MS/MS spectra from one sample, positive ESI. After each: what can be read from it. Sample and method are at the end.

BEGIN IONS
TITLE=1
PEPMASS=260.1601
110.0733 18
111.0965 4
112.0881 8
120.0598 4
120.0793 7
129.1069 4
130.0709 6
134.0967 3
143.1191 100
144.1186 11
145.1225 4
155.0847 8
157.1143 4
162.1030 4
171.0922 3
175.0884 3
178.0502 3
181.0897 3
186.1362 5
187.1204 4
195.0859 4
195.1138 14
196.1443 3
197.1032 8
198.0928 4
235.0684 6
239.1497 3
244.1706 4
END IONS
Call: Best ion formula, uncertain: C11H22N3O4+. A better scan would help confirm this. Eluted at 130 s.

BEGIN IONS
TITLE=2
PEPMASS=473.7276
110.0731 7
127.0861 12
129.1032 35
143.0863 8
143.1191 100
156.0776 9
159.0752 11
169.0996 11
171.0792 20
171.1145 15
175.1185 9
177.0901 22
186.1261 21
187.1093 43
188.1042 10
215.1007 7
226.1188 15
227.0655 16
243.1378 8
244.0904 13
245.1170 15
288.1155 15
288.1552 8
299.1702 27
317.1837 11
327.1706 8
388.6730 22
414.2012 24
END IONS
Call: Fragments with one fitting formula: 159.0752 C6H11N2O3+. No formula scored well. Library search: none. Eluted at 118 s.

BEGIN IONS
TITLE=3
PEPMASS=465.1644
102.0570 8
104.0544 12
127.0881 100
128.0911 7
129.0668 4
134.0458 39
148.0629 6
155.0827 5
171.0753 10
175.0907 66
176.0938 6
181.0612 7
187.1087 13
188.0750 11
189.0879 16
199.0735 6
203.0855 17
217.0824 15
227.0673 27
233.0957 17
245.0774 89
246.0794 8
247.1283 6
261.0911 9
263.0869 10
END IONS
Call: C17H29N4O9S+; most likely C17H28N4O9S as [M+H]+. No structure assigned. Eluted at 109 s.

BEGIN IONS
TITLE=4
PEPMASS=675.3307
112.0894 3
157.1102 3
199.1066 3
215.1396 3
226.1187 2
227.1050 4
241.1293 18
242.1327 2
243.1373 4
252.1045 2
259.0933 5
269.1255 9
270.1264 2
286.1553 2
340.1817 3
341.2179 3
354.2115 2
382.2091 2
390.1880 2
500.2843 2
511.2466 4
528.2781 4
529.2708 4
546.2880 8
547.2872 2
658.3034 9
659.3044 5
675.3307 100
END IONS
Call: C27H47N8O12+; most likely C27H46N8O12 as [M+H]+. No structure assigned. Confidence 0.86. Eluted at 134 s.
Ranked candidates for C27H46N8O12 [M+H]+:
  CC(C)CC(NC(=O)C(CCC(=O)O)NC(=O)C(N)CCCN=C(N)N)C(=O)NC(CCC(=O)O)C(=O)NC(CCC(=O)O)C(=O)O 16%
  CCC(C)C(NC(=O)C(CCC(=O)O)NC(=O)C(N)CCCNC(=N)N)C(=O)NC(CCC(=O)O)C(=O)NC(CCC(=O)O)C(=O)O (in silico) 5%
  other 79%
Fragment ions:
  199.1066: C9H15N2O3+
  215.1396: C10H19N2O3+
  226.1187: C10H16N3O3+
  227.1050: C15H15O2+
  241.1293: C10H17N4O3+
  243.1373: C16H19O2+
  259.0933: C11H11N6O2+
  269.1255: C12H13N8+
  529.2708: C21H37N8O8+ (C6H10O4 lost)
  658.3034: C27H44N7O12+ (NH3 lost)
  675.3307: C27H47N8O12+ (precursor)

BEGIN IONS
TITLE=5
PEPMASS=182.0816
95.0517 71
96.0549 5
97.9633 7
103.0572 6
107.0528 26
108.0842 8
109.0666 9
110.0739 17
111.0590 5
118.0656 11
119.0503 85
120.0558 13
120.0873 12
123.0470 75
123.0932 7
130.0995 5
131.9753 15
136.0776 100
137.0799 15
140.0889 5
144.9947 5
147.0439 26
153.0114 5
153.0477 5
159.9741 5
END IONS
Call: Precursor loses H2O + NH3 to 147.0439, CH2O2 + H2O to 118.0656. Fragments with one fitting formula: 118.0656 C8H8N+. No formula scored well. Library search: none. Eluted at 85 s.

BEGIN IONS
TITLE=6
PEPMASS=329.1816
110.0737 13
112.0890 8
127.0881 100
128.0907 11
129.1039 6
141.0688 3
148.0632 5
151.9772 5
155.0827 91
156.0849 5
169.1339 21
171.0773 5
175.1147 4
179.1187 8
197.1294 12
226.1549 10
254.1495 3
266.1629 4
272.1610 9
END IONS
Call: Composition C14H25N4O5+; not identified further. Another ion of the same compound would help confirm this. Eluted at 109 s.

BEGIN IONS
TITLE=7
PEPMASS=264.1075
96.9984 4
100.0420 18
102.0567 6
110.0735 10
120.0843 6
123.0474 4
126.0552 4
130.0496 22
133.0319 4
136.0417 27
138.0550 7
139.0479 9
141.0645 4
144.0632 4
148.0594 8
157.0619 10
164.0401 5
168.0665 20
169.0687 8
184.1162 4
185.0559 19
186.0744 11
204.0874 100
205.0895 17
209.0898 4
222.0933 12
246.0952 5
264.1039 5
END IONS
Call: Composition C10H18NO7+; not identified further. A better scan would help confirm this. Eluted at 85 s.

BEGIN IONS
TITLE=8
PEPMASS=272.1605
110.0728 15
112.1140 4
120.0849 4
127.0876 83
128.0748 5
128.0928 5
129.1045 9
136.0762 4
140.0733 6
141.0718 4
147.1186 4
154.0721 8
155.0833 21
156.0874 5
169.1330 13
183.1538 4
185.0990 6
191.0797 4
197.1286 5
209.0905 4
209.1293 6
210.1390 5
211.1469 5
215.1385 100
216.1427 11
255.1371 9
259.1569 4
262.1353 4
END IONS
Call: C12H22N3O4+; most likely C12H21N3O4 as [M+H]+. No structure assigned. A better scan would help confirm this. Confidence 0.76. Eluted at 115 s.
Ranked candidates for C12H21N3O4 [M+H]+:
  Gly-Pro-Val, CC(C)C(NC(=O)C1CCCN1C(=O)CN)C(=O)O 17%
  other 83%
Fragment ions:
  136.0762: C8H10NO+ (C4H12N2O3 lost)
  169.1330: C9H17N2O+ (C3H5NO3 lost)
  197.1286: C10H17N2O2+ (C2H5NO2 lost)
  215.1385: C10H19N2O3+ (C2H3NO lost)

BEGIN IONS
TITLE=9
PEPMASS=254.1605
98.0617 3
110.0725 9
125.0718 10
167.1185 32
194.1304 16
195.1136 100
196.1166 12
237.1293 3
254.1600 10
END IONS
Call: Composition C11H20N5O2+; not identified further. A better scan would help confirm this. Eluted at 80 s.

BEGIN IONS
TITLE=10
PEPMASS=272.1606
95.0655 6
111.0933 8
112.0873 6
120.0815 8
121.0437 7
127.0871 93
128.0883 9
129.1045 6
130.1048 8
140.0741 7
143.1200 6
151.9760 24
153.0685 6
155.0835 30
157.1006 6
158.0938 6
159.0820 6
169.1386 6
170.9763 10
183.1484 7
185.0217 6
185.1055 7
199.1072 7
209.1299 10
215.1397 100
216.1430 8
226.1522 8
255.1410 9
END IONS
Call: Composition C12H22N3O4+; not identified further. A better scan would help confirm this. Eluted at 113 s.

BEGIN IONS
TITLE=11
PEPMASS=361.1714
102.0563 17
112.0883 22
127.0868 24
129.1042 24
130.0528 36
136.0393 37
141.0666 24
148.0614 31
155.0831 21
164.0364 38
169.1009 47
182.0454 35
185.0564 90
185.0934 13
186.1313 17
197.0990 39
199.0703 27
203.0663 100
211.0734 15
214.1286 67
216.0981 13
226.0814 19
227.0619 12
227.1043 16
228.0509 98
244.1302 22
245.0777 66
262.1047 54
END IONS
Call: Tentatively Val-Asn-Glu, CC(C)C(N)C(=O)NC(CC(N)=O)C(=O)NC(CCC(=O)O)C(=O)O or a related isomer (C14H24N4O7, [M+H]+). Confidence 0.50. Eluted at 74 s.
Ranked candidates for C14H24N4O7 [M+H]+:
  Val-Asn-Glu, CC(C)C(N)C(=O)NC(CC(N)=O)C(=O)NC(CCC(=O)O)C(=O)O 50%
  Val-Asp-Gln, CC(C)C(N)C(=O)NC(CC(=O)O)C(=O)NC(CCC(N)=O)C(=O)O 6%
  other 44%
Fragment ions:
  127.0868: C6H11N2O+
  130.0528: C8H6N2+•
  136.0393: C7H6NO2+
  185.0934: C11H11N3+•
  199.0703: C8H11N2O4+ (C6H14N2O3 lost)
  203.0663: C7H11N2O5+ (C7H14N2O2 lost)
  211.0734: C12H9N3O+•
  216.0981: C8H14N3O4+ (C6H11NO3 lost)
  226.0814: C9H12N3O4+ (C5H13NO3 lost)
  227.0619: C4H11N4O7+ (C10H14 lost)
  227.1043: C13H13N3O+•
  228.0509: C9H10NO6+ (C5H15N3O lost)
  245.0777: C12H11N3O3+•

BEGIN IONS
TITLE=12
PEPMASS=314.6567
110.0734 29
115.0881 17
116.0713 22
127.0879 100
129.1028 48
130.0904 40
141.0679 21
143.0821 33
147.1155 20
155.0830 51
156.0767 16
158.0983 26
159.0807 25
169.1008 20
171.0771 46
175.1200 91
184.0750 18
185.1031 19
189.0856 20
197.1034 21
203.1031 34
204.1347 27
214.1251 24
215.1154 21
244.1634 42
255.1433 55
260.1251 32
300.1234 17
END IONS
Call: No formula scored well. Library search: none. Eluted at 64 s.

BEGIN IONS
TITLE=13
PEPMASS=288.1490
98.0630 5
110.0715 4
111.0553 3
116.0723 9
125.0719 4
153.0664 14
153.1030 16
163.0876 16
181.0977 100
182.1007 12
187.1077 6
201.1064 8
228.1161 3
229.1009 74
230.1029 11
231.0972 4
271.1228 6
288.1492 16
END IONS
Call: C11H22N5O2S+; most likely C11H21N5O2S as [M+H]+. No structure assigned. Confidence 0.90. Eluted at 111 s.
Ranked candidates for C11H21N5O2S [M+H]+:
  CSCCC1NC(=O)C(CCCNC(=N)N)NC1=O (in silico) 20%
  other 80%
Fragment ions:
  181.0977: C9H13N2O2+ (C2H9N3S lost)
  229.1009: C10H17N2O2S+ (CH5N3 lost)
  271.1228: C11H19N4O2S+ (NH3 lost)
  288.1492: C11H22N5O2S+ (precursor)

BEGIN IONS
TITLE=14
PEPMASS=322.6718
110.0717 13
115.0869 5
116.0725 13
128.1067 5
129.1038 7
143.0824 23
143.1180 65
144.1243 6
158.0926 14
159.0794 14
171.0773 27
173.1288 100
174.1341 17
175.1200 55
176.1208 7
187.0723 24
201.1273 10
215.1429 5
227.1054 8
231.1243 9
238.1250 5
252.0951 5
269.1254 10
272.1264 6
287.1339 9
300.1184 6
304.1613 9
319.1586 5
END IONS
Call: Fragments with one fitting formula: 115.0869 C5H11N2O+. No formula scored well. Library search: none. Eluted at 135 s.

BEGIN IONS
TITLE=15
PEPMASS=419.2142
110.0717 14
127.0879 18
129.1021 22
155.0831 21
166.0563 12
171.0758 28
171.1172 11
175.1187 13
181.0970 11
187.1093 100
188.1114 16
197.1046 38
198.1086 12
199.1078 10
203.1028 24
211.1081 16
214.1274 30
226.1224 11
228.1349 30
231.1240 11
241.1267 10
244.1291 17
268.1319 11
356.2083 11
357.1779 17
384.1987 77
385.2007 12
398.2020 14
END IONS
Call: Fragments with one fitting formula: 171.1172 C13H15+, 129.1021 C6H13N2O+. No formula scored well. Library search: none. Eluted at 125 s.

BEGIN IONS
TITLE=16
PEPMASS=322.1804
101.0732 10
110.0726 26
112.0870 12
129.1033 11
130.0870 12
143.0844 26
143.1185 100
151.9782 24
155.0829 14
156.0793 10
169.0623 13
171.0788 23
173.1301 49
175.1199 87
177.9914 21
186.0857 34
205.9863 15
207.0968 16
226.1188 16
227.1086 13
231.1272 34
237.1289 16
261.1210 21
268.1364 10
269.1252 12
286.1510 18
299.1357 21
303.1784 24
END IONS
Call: Fragments with one fitting formula: 143.0844 C11H11+. No formula scored well. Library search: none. Eluted at 113 s.

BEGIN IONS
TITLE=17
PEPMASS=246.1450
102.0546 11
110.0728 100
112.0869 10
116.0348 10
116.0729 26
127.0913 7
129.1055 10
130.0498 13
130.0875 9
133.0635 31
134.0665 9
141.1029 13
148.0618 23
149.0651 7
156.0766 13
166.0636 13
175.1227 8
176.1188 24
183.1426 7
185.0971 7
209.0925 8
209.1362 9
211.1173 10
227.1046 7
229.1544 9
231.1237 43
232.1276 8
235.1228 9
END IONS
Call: C10H20N3O4+; most likely C10H19N3O4 as [M+H]+. No structure assigned. Confidence 0.89. Eluted at 71 s.
Fragment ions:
  102.0546: C4H8NO2+ (C6H12N2O2 lost)
  112.0869: C5H10N3+ (C5H10O4 lost)
  116.0348: C4H6NO3+ (C6H14N2O lost)
  130.0498: C5H8NO3+ (C5H12N2O lost)
  133.0635: C9H9O+ (CH11N3O3 lost)
  148.0618: C8H8N2O+•
  156.0766: C6H10N3O2+ (C4H10O2 lost)

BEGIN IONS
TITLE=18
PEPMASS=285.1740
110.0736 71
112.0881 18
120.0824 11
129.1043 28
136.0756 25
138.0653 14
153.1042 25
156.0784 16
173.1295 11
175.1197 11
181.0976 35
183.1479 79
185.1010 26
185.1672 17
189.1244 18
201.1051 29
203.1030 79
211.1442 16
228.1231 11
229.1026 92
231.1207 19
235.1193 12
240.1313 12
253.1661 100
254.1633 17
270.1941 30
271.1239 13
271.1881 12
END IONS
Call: Fragments with one fitting formula: 138.0653 C6H8N3O+, 136.0756 C8H10NO+. No formula scored well. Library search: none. Eluted at 124 s.

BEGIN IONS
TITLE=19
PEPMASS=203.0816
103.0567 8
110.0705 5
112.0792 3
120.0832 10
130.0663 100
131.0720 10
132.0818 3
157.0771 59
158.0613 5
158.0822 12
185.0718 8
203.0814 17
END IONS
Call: Best ion formula, uncertain: C11H11N2O2+. Another ion of the same compound would help confirm this. Eluted at 120 s.

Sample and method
Species: Staphylococcus aureus
Instrument: maXis
Study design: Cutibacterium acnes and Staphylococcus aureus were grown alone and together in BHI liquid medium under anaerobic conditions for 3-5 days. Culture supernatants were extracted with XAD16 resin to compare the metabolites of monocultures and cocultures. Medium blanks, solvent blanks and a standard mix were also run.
Setting: anaerobic culture
Treatment: monoculture
Method: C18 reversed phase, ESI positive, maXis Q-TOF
Medium: BHI liquid medium
Strain: JE2
Material: culture supernatant XAD16 extract
Study: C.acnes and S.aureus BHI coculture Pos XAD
